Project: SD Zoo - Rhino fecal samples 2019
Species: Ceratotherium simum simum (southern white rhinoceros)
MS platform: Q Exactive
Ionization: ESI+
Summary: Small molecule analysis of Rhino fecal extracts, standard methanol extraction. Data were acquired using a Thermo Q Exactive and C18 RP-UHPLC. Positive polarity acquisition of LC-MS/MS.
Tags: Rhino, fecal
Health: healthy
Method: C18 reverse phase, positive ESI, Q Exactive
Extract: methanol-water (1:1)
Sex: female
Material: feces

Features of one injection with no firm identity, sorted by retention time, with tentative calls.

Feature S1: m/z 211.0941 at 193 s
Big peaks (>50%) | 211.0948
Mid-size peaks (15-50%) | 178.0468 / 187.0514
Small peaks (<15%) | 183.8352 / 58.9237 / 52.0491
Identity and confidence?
Best ion formula, uncertain: C9H16NaO4+. This scan alone may not settle the call.

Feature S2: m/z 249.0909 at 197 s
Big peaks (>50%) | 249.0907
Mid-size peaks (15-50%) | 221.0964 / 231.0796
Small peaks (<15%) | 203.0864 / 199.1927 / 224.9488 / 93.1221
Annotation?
Ion C17H13O2+, likely [M+H]+ of C17H12O2; structure open.
Ranked candidates for C17H12O2 [M+H]+: 16,17-dihydro-15H-cyclopenta[a]phenanthrene-3,4-dione, O=C1C=Cc2c(ccc3c4c(ccc23)CCC4)C1=O, p=21%; 2,6-dihydro-1H-cyclopenta[a]phenanthrene-3,17-dione, O=C1C=C2CC=c3c4c(ccc3=C2CC1)C(=O)C=C4, p=4%; not listed, p=75%
Peak formulas, by exact mass: 203.0864 C16H11+ loss of CH2O2; 221.0964 C16H13O+ loss of CO; 231.0796 C17H11O+ loss of H2O; 249.0907 C17H13O2+ (precursor)

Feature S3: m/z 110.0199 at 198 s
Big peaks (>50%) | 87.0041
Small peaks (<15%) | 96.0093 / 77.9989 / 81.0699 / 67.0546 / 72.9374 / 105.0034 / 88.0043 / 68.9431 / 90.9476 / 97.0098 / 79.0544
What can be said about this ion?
Reads as magnesium adduct ion (MgC2H4N3O+). This scan alone may not settle the call.

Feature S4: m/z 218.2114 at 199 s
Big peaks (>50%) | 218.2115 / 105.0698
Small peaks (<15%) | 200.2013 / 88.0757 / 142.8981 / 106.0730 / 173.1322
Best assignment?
The ion is C12H28NO2+.

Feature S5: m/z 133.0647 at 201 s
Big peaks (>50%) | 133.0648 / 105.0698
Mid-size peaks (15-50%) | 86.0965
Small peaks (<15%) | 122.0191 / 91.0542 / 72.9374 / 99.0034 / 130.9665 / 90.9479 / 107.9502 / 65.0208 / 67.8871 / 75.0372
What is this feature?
Losses from the precursor: CO to 105.0698, C2H2O to 91.0542. Fragments with one fitting formula: 105.0698 C8H9+, 91.0542 C7H7+, 86.0965 C5H12N+. Possible markers: 91.0542 (benzyl or tropylium), 86.0965 (leucine or isoleucine immonium). No confident formula. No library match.

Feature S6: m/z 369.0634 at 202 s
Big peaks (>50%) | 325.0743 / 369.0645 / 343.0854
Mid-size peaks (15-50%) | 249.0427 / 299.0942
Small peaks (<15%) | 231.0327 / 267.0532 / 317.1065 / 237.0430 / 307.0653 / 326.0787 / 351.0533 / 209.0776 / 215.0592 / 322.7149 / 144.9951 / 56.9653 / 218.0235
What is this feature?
Likely metal adduct ion.

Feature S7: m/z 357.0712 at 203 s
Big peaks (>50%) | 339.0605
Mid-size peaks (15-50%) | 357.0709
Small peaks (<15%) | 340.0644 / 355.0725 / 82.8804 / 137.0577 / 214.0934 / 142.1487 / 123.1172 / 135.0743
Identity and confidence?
Losses from the precursor: H2O to 339.0605. Tentative formulas, best first: C14H19ClNaO7+ (score 0.37, explains 50%). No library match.

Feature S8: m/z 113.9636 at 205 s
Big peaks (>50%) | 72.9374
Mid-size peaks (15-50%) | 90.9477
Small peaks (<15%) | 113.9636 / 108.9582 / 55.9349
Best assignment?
Reads as iron adduct ion (FeC2H4NO+).
